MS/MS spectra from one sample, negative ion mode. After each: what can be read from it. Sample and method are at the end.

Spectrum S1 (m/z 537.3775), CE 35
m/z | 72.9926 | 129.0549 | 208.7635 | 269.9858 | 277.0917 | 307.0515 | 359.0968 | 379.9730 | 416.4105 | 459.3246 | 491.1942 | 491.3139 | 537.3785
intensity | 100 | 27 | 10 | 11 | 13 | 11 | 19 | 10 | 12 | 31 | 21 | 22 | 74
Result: Unassigned. Retention time: 3.0 min.

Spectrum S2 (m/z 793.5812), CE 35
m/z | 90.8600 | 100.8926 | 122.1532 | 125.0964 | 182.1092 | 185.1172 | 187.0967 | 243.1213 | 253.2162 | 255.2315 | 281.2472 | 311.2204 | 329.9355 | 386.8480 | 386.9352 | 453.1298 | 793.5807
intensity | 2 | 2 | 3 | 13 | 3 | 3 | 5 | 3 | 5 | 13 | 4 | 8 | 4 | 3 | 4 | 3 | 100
label | - | - | - | C8H13O- | C14H14-• | C10H17O3- | C9H15O4- | - | C16H29O2- | C16H31O2- | C18H33O2- | C18H31O4- | - | - | - | - | C46H81O10- precursor
Result: C46H81O10-; most likely C46H82O10 as [M-H]-. No structure assigned. Class: Glycerolipids. A better scan would help confirm this. Confidence 0.82. Retention time: 3.1 min.

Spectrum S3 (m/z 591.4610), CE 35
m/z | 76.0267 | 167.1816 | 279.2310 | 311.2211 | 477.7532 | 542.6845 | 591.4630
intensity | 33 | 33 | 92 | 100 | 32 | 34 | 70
label | - | - | C18H31O2- | C18H31O4- | - | - | C36H63O6- precursor
Result: Ion formula probably C36H63O6-. Confidence 0.81. Retention time: 3.0 min.

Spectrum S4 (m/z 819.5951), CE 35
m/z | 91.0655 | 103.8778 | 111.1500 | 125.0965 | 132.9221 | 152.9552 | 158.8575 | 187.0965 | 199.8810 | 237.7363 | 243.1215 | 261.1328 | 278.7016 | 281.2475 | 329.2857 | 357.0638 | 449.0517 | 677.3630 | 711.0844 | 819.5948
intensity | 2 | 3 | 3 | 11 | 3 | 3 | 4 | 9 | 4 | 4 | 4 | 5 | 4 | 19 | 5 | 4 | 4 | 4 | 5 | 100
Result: Ion formula C48H83O10-; adduct and structure open. A better scan would help confirm this. Retention time: 3.1 min.

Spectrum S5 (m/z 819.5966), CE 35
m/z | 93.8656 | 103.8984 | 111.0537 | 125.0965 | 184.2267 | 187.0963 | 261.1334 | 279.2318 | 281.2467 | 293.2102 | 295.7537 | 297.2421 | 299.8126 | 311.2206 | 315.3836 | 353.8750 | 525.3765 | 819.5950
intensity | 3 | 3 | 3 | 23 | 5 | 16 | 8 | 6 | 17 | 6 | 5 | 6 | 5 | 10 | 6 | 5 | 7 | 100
label | - | - | - | C8H13O- | - | C9H15O4- | C12H21O6- | C18H31O2- | C18H33O2- | C18H29O3- | - | C18H33O3- | - | C18H31O4- | - | - | C30H53O7- | C48H83O10- precursor
Result: Ion formula probably C48H83O10-. Retention time: 3.1 min.

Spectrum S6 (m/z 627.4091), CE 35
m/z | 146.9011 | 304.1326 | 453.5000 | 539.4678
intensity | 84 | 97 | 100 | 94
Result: Ion formula C34H59O10-; adduct and structure open. A better scan would help confirm this. Much of the strong signal is not assigned to this ion. Retention time: 3.1 min.

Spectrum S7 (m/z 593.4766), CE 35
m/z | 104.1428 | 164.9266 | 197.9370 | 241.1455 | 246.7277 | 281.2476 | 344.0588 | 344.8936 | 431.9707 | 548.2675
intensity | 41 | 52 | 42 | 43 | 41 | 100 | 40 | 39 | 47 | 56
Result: Ion formula probably C36H65O6-. Much of the strong signal is not assigned to this ion. Retention time: 3.1 min.

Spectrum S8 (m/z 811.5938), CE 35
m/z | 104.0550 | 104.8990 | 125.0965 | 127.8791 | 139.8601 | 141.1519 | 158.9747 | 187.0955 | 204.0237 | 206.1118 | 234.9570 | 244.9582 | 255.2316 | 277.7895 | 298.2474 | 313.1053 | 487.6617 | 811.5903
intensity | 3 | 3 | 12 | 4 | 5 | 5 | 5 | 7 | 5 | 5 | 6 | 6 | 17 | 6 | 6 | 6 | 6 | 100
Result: Ion formula probably C46H83O11-. A better scan would help confirm this. Retention time: 3.0 min.

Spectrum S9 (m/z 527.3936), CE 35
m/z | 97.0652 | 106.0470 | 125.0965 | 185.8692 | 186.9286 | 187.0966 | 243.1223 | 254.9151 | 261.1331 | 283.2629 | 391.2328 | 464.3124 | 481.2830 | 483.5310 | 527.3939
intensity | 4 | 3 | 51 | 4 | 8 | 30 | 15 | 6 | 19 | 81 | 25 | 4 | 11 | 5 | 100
label | C6H9O- | - | C8H13O- | - | - | C9H15O4- | C12H19O5- | - | C12H21O6- | C18H35O2- | - | - | - | - | C30H55O7- precursor
Result: Ion formula probably C30H55O7-. Retention time: 3.1 min.

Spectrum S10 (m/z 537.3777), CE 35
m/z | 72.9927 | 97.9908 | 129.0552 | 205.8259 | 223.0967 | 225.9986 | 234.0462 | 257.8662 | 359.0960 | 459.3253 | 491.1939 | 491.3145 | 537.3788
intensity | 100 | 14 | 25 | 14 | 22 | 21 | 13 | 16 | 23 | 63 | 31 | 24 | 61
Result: Unknown. Retention time: 3.1 min.

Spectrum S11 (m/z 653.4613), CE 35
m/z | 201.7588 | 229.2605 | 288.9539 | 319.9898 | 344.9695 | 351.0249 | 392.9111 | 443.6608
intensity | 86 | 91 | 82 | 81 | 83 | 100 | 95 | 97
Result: Ion formula C37H65O9-; adduct and structure open. A better scan would help confirm this. Much of the strong signal is not assigned to this ion. Retention time: 3.1 min.

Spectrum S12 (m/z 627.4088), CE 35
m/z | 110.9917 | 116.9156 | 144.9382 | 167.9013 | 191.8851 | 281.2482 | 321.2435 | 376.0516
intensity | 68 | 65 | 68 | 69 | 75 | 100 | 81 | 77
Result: Ion formula probably C34H59O10-. Much of the strong signal is not assigned to this ion. Retention time: 3.0 min.

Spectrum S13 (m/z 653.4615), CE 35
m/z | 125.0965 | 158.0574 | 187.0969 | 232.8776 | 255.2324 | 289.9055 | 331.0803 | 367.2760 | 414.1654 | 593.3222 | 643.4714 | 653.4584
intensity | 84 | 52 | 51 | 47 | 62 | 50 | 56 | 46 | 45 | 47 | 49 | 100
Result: Ion formula C37H65O9-; adduct and structure open. A better scan would help confirm this. Retention time: 3.0 min.

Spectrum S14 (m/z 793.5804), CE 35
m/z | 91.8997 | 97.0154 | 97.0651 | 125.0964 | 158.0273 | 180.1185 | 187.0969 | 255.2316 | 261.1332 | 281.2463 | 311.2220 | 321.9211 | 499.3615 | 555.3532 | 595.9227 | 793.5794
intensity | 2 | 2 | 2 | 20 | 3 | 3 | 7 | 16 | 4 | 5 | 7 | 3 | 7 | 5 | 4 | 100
label | - | - | C6H9O- | C8H13O- | - | - | C9H15O4- | C16H31O2- | C12H21O6- | C18H33O2- | C18H31O4- | - | C28H51O7- | - | - | C46H81O10- precursor
Result: Ion formula probably C46H81O10-. Retention time: 3.0 min.

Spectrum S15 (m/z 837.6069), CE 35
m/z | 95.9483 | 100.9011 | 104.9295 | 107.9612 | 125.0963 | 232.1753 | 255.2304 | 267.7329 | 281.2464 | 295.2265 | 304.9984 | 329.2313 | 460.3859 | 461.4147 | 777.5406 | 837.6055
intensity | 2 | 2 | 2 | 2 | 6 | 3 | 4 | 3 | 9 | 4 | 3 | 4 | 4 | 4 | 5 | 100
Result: Ion formula probably C48H85O11-. A better scan would help confirm this. Retention time: 3.1 min.

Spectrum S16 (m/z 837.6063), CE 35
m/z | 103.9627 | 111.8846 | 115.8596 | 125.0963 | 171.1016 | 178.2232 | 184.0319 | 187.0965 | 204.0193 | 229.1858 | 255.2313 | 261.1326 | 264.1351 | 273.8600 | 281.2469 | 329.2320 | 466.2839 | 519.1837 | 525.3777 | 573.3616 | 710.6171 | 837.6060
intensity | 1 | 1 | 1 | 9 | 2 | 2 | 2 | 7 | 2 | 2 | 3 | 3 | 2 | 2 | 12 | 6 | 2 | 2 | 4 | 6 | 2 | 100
label | - | - | - | C8H13O- | C9H15O3- | - | - | C9H15O4- | - | - | C16H31O2- | C12H21O6- | C15H20O4-• | - | C18H33O2- | C18H33O5- | - | - | C30H53O7- | C30H53O10- | - | C48H85O11- precursor
Result: C48H85O11-; most likely C48H86O11 as [M-H]-. No structure assigned. Confidence 0.77. Retention time: 3.0 min.

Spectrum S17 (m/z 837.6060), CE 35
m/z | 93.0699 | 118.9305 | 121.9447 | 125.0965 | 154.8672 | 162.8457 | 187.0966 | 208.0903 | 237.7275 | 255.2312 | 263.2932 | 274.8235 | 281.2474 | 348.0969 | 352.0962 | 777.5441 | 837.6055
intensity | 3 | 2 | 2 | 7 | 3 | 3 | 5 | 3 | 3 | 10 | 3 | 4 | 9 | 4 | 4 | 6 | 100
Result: No confident match or formula. Retention time: 3.1 min.

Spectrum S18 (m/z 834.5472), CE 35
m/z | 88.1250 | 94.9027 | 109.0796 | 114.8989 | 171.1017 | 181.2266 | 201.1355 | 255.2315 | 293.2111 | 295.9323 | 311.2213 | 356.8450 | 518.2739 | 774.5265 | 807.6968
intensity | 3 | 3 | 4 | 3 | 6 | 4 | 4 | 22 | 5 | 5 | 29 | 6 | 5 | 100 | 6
label | - | - | - | - | C9H15O3- | - | - | C16H31O2- | C18H29O3- | - | C18H31O4- | - | - | C41H77NO10P- | -
Result: Likely the lipid PC 34:2;O2 (C42H80NO10P, [M+HCOO]-). Confidence 0.86. Retention time: 3.1 min.

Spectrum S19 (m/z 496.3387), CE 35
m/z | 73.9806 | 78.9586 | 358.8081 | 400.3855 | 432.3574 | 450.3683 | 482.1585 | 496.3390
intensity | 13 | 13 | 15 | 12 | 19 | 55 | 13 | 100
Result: Ion formula probably C24H51NO7P-. A better scan would help confirm this. The spectrum may be mixed. Retention time: 3.0 min.

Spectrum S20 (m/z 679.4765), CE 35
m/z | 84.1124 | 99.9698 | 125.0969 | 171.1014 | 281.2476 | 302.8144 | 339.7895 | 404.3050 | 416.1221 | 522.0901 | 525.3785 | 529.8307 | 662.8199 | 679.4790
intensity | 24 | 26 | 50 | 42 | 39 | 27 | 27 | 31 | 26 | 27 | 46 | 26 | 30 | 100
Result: Ion formula C39H67O9-; adduct and structure open. A better scan would help confirm this. Retention time: 3.1 min.

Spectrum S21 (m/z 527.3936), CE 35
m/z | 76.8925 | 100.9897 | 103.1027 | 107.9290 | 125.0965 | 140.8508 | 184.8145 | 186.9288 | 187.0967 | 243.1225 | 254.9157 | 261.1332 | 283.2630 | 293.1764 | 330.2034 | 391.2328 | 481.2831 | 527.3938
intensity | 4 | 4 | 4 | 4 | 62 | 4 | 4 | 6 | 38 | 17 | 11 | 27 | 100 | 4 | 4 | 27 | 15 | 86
label | - | - | - | - | C8H13O- | - | - | - | C9H15O4- | C12H19O5- | - | C12H21O6- | C18H35O2- | - | - | - | - | C30H55O7- precursor
Result: Ion formula probably C30H55O7-. Retention time: 3.0 min.

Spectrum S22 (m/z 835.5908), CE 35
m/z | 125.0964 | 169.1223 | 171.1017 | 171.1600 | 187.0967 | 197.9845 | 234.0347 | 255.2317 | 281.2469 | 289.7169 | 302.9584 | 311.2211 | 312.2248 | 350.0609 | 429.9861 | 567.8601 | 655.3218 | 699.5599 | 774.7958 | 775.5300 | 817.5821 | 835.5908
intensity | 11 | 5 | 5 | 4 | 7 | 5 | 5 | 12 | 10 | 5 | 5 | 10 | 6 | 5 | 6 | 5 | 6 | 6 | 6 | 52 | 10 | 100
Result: No annotation. Retention time: 3.1 min.

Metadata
Organism or sample type: Homo sapiens
Instrument: Obitrap ID-X Tribrid
Study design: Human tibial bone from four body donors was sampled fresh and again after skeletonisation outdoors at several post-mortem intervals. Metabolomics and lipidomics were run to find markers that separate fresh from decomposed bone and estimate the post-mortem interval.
This injection: decomposition stage: Fresh; material: tibial bone; time: 2-10 days (fresh, pre-placement); clinical group: deceased body donor; method: HILIC, negative ESI, metabolomics
Data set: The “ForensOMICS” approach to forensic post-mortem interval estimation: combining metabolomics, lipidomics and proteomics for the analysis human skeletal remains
